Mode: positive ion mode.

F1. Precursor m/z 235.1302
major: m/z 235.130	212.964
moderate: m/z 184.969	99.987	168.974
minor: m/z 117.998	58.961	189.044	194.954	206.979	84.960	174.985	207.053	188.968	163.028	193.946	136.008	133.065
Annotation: Best ion formula, uncertain: C12H20NaO3+. This scan alone may not settle the call. Eluted at 3.8 min.

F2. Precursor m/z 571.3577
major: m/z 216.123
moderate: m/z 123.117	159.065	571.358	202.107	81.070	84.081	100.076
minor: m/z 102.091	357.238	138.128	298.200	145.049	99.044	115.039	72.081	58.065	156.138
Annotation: Fragments with one fitting formula: 138.128 C9H16N+, 123.117 C9H15+, 84.081 C5H10N+, 81.070 C6H9+. Tentative formulas, best first: C29H51N2O9+ 0.26. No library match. Eluted at 4.0 min.

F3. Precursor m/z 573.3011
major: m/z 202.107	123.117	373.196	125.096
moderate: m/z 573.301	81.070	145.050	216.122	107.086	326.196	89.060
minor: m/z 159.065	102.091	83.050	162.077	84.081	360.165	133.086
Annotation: Fragments with one fitting formula: 125.096 C8H13O+, 123.117 C9H15+, 107.086 C8H11+, 102.091 C5H12NO+, 89.060 C4H9O2+, 84.081 C5H10N+, 83.050 C5H7O+, 81.070 C6H9+. Tentative formulas, best first: C27H45N2O11+ 0.27. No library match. Eluted at 3.8 min.

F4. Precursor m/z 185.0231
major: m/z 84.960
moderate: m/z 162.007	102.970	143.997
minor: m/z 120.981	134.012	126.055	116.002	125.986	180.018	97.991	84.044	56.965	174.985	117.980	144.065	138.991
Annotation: Likely calcium adduct ion: CaC5H9N2O3+. Estimated probability 0.93. Eluted at 3.9 min.

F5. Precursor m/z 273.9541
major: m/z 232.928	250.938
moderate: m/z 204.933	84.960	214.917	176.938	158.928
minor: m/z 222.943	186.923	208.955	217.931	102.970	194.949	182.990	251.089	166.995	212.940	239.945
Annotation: Likely inorganic or metal-containing ion. Estimated probability 0.80. Eluted at 3.8 min.

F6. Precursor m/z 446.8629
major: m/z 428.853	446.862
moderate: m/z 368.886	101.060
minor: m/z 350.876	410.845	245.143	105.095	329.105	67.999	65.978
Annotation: Likely inorganic or metal-containing ion. Estimated probability 0.80. Eluted at 3.8 min.

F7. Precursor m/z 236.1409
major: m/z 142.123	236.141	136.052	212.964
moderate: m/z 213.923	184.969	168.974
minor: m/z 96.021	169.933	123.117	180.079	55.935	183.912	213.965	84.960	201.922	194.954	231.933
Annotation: Best ion formula, uncertain: C11H23ClNO2+. This scan alone may not settle the call. Estimated probability 0.71. Eluted at 3.9 min.
Chance of each structure for C11H22ClNO2 [M+H]+: 12% CC1(C)CC(O)CC(C)(C)N1OCCCl (in silico) | 88% none of these
Peaks: 236.141: precursor | 180.079: C7H15ClNO2+ (C4H8 lost) | 142.123: C8H16NO+ (C3H7ClO lost) | 136.052: C5H11ClNO+ | 123.117: C9H15+ | 96.021: C2H7ClNO+

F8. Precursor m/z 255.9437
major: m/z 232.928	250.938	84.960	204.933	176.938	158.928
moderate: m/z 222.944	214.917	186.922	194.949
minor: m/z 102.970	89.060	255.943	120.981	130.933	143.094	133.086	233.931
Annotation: Likely inorganic or metal-containing ion. Estimated probability 0.80. Eluted at 3.8 min.

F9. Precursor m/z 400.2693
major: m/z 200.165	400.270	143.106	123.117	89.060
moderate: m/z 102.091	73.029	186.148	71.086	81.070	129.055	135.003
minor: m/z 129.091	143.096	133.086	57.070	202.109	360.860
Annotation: Best ion formula, uncertain: C21H38NO6+. Estimated probability 0.58. Eluted at 3.9 min.
Peaks: 400.270: precursor | 200.165: C11H22NO2+ | 186.148: C10H20NO2+ | 143.106: C8H15O2+ | 129.091: C7H13O2+ | 129.055: C6H9O3+ | 123.117: C9H15+ | 102.091: C5H12NO+ | 81.070: C6H9+ | 73.029: C3H5O2+ | 71.086: C5H11+ | 57.070: C4H9+

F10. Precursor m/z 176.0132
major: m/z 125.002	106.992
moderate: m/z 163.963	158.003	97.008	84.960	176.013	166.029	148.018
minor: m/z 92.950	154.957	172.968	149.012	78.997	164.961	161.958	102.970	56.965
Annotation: Likely calcium adduct ion: CaC6H6N3O+. Estimated probability 0.83. Eluted at 3.9 min.

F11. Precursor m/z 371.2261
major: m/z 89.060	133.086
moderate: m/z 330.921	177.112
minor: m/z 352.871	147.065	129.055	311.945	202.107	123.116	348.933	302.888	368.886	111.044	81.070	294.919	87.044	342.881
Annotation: Likely Octaethylene glycol, OCCOCCOCCOCCOCCOCCOCCOCCO (C16H34O9, [M+H]+). Class: Organooxygen compounds. Estimated probability 0.87. Eluted at 3.9 min.
Chance of each structure for C16H34O9 [M+H]+: 87% Octaethylene glycol, OCCOCCOCCOCCOCCOCCOCCOCCO | 13% none of these
Peaks: 177.112: C8H17O4+ (piece *CCOCCOCCOCCO) | 147.065: C6H11O4+ | 133.086: C6H13O3+ (piece *CCOCCOCCO) | 129.055: C6H9O3+ | 123.116: C9H15+ | 89.060: C4H9O2+ (piece *CCOCCO)

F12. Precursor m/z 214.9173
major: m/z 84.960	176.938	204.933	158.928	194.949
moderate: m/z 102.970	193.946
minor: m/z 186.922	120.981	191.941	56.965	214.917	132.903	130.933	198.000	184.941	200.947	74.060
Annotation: Likely inorganic or metal-containing ion. Estimated probability 0.80. Eluted at 3.9 min.

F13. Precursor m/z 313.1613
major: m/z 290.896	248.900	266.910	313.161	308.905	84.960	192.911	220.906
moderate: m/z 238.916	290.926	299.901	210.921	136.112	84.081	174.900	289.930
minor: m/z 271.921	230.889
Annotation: Fragments with one fitting formula: 84.081 C5H10N+. No formula scored well. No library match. Eluted at 3.9 min.

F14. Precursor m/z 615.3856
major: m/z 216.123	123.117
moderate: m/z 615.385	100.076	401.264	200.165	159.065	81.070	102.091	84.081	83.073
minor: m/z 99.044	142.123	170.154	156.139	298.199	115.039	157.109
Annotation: Fragments with one fitting formula: 170.154 C10H20NO+, 142.123 C8H16NO+, 123.117 C9H15+, 102.091 C5H12NO+, 100.076 C5H10NO+, 84.081 C5H10N+, 81.070 C6H9+. Tentative formulas, best first: C31H55N2O10+ 0.22. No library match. Eluted at 3.9 min.

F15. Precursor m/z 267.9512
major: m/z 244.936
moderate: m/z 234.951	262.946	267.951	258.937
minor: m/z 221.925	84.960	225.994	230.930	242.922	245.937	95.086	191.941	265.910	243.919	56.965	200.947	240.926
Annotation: Likely inorganic or metal-containing ion. Estimated probability 0.80. Eluted at 3.9 min.

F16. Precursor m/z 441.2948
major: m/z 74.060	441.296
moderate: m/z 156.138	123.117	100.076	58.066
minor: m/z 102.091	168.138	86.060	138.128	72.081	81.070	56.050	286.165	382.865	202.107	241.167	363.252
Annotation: Ion C23H41N2O6+, likely [M+H]+ of C23H40N2O6; structure open. Estimated probability 0.89. Eluted at 3.9 min.
Chance of each structure for C23H40N2O6 [M+H]+: 11% CC1(C)CC(OC(=O)C2CC2C(=O)OC2CC(C)(C)N(O)C(C)(C)C2)CC(C)(C)N1O | 89% none of these
Peaks: 441.296: precursor | 168.138: C10H18NO+ | 156.138: C9H18NO+ | 138.128: C9H16N+ | 123.117: C9H15+ | 102.091: C5H12NO+ | 100.076: C5H10NO+ | 86.060: C4H8NO+ | 81.070: C6H9+ | 74.060: C3H8NO+ | 72.081: C4H10N+ | 58.066: C3H8N+ | 56.050: C3H6N+

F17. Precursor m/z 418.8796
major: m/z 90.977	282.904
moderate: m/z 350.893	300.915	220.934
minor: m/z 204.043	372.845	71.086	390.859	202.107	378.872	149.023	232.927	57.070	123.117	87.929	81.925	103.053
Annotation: Likely inorganic or metal-containing ion. Estimated probability 0.80. Eluted at 3.9 min.

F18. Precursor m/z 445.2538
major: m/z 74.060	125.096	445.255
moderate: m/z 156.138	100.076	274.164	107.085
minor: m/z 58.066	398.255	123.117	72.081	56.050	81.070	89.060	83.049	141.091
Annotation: Fragments with one fitting formula: 156.138 C9H18NO+, 125.096 C8H13O+, 123.117 C9H15+, 107.085 C8H11+, 74.060 C3H8NO+, 58.066 C3H8N+. Tentative formulas, best first: C21H37N2O8+ 0.48. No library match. Eluted at 4.0 min.

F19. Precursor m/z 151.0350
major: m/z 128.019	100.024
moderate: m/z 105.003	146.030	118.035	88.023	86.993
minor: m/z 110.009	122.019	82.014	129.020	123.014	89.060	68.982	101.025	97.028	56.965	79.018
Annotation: Likely magnesium adduct ion: MgC5H7N2O2+. This scan alone may not settle the call. Estimated probability 0.77. Eluted at 3.9 min.

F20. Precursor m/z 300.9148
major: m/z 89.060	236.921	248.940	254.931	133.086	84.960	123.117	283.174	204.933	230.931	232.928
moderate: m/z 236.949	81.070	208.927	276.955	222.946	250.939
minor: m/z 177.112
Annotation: Likely inorganic or metal-containing ion. Estimated probability 0.80. Eluted at 3.8 min.

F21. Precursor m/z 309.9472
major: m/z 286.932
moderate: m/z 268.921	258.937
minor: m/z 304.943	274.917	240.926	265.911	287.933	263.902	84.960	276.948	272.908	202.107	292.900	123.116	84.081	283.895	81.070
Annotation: Likely inorganic or metal-containing ion. Estimated probability 0.80. Eluted at 3.9 min.

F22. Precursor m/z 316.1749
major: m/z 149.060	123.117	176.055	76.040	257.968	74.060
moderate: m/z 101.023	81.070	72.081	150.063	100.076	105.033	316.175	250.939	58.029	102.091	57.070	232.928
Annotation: Ion C15H26NO6+, likely [M+H]+ of C15H25NO6; structure open. Estimated probability 0.75. Eluted at 4.0 min.
Peaks: 316.175: precursor | 176.055: C6H10NO5+ | 149.060: C9H9O2+ | 123.117: C9H15+ | 105.033: C7H5O+ | 102.091: C5H12NO+ | 101.023: C4H5O3+ | 100.076: C5H10NO+ | 81.070: C6H9+ | 76.040: C2H6NO2+ | 74.060: C3H8NO+ | 72.081: C4H10N+ | 58.029: C2H4NO+ | 57.070: C4H9+

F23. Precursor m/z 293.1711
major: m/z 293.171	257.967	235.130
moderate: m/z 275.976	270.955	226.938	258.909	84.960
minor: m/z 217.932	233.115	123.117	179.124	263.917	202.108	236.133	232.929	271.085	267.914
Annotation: Best ion formula, uncertain: C15H26NaO4+. This scan alone may not settle the call. Much of the strong signal is not assigned to this ion. Eluted at 4.0 min.

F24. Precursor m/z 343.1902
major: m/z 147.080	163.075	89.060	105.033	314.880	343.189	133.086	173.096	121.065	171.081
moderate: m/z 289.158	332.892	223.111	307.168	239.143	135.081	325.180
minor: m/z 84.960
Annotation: Ion C21H27O4+, likely [M+H]+ of C21H26O4; structure open. Class: Steroids and steroid derivatives. Estimated probability 0.74. Eluted at 3.8 min.
Chance of each structure: 13% CC12C=CC(=O)C=C1C=CC1C2CCC2(C)C1CCC2(O)C(=O)CO as [M+H]+ | 7% prednisolone, CC12C=CC(=O)C=C1CCC1C2C(O)CC2(C)C1CCC2(O)C(=O)CO as [M+H-H2O]+ | 5% CC12C=CC(=O)C=C1CCC1C2C(O)CC2(C)C1CCC21OCC1=O as [M+H]+ | 4% CC12C=CC(=O)C=C1CCC1C2C(O)CC2(C)C(C(=O)CO)=CCC12 as [M+H]+ | 71% none of these
Peaks: 343.189: precursor | 325.180: C21H25O3+ (H2O lost) | 307.168: C21H23O2+ (2 H2O lost) | 289.158: C21H21O+ (3 H2O lost) | 239.143: C17H19O+ | 223.111: C16H15O+ | 173.096: C12H13O+ | 171.081: C12H11O+ | 163.075: C10H11O2+ | 147.080: C10H11O+ | 135.081: C9H11O+ | 121.065: C8H9O+ | 105.033: C7H5O+

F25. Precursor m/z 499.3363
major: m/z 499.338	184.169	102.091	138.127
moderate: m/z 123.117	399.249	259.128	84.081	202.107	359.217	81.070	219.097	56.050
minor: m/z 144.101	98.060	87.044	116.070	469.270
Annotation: Best ion formula, uncertain: C26H47N2O7+. Estimated probability 0.51. Eluted at 3.9 min.
Peaks: 499.338: precursor | 399.249: C20H35N2O6+ | 359.217: C17H31N2O6+ | 259.128: C11H19N2O5+ | 219.097: C8H15N2O5+ | 202.107: C9H16NO4+ | 184.169: C11H22NO+ | 144.101: C7H14NO2+ | 138.127: C9H16N+ | 123.117: C9H15+ | 116.070: C5H10NO2+ | 102.091: C5H12NO+ | 98.060: C5H8NO+ | 87.044: C4H7O2+ | 84.081: C5H10N+ | 81.070: C6H9+ | 56.050: C3H6N+

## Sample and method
Instrument: Q Exactive
Study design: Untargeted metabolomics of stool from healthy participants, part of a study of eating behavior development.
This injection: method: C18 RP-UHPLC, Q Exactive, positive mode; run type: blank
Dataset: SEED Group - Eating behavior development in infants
Keywords: Metabolomics
